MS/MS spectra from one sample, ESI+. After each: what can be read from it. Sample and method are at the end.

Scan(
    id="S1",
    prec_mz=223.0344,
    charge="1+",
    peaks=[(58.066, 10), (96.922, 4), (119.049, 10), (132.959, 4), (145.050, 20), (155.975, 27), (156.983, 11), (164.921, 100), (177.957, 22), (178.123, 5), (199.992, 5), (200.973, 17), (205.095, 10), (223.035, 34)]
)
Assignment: Small ions: 145.050 C6H9O4+. Formula: undetermined. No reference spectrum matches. It comes off at 27 s.

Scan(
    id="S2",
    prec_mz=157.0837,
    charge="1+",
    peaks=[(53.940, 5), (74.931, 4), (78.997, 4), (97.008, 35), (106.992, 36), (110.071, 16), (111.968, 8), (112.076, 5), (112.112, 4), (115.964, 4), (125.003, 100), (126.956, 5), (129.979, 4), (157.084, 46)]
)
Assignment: Best ion formula, uncertain: C6H14NaO3+. This spectrum alone may not be enough to confirm it. Much of the strong signal is not assigned to this ion. It comes off at 37 s.

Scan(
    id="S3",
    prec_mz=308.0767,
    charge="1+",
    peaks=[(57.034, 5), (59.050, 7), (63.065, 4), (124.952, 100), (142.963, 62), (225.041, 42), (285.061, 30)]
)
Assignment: Small ions: 59.050 C3H7O+, 57.034 C3H5O+. Formula: undetermined. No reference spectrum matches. It comes off at 211 s.

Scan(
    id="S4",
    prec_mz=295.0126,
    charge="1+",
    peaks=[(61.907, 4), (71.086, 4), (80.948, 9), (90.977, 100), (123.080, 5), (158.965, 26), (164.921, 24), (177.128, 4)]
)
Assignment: Likely inorganic or metal-containing ion. Confidence 0.80. It comes off at 246 s.

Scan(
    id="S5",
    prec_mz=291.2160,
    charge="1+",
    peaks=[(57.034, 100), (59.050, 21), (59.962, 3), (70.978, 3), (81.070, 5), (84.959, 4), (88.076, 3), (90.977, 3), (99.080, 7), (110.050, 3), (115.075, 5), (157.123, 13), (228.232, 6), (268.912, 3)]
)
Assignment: C15H31O5+; most likely C15H30O5 as [M+H]+. No structure assigned. Confidence 0.90. It comes off at 262 s.
Chance of each structure: C=CCOCC(C)OCC(C)OCC(C)OCC(C)O as [M+H]+, p=0.34; 2-[2-[2-(2-prop-2-enoxypropoxy)propoxy]propoxy]propan-1-ol, C=CCOC(C)COC(C)COC(C)COC(C)CO as [M+H]+, p=0.12; PPG (5), CC(O)COC(C)COC(C)COC(C)COC(C)CO as [M+H-H2O]+, p=0.07; not listed, p=0.47
Fragment ions: m/z 57.034 C3H5O+; m/z 59.050 C3H7O+; m/z 81.070 C6H9+; m/z 99.080 C6H11O+; m/z 115.075 C6H11O2+; m/z 157.123 C9H17O2+

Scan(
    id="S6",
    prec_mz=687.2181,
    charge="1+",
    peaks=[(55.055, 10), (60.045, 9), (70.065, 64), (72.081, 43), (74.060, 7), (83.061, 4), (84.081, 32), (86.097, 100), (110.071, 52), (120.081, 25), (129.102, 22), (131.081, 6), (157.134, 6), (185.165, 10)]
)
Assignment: Small ions: 157.134 C8H17N2O+, 131.081 C5H11N2O2+, 129.102 C6H13N2O+, 120.081 C8H10N+, 110.071 C5H8N3+, 86.097 C5H12N+, 84.081 C5H10N+, 74.060 C3H8NO+, 72.081 C4H10N+, 70.065 C4H8N+, 60.045 C2H6NO+, 55.055 C4H7+. Commonly read as 120.081 (phenylalanine immonium), 110.071 (histidine immonium), 86.097 (leucine or isoleucine immonium), though other structures fit. Formula: undetermined. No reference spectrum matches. It comes off at 265 s.

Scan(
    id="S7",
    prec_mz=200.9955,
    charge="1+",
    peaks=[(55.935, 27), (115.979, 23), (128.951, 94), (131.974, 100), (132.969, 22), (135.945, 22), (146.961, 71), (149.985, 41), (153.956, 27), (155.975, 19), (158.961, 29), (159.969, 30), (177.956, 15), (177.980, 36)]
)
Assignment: Likely inorganic or metal-containing ion. Confidence 0.80. It comes off at 265 s.

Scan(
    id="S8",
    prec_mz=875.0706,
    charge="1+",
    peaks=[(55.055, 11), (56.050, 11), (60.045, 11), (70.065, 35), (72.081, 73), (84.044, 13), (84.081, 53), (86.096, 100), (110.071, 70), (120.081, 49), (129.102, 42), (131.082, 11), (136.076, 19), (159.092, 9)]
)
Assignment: Small ions: 159.092 C10H11N2+, 136.076 C8H10NO+, 131.082 C5H11N2O2+, 129.102 C6H13N2O+, 120.081 C8H10N+, 110.071 C5H8N3+, 86.096 C5H12N+, 84.081 C5H10N+, 84.044 C4H6NO+, 72.081 C4H10N+, 70.065 C4H8N+, 60.045 C2H6NO+, 56.050 C3H6N+, 55.055 C4H7+. Commonly read as 136.076 (tyrosine immonium), 120.081 (phenylalanine immonium), 110.071 (histidine immonium), though other structures fit. Formula: undetermined. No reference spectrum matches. It comes off at 276 s.
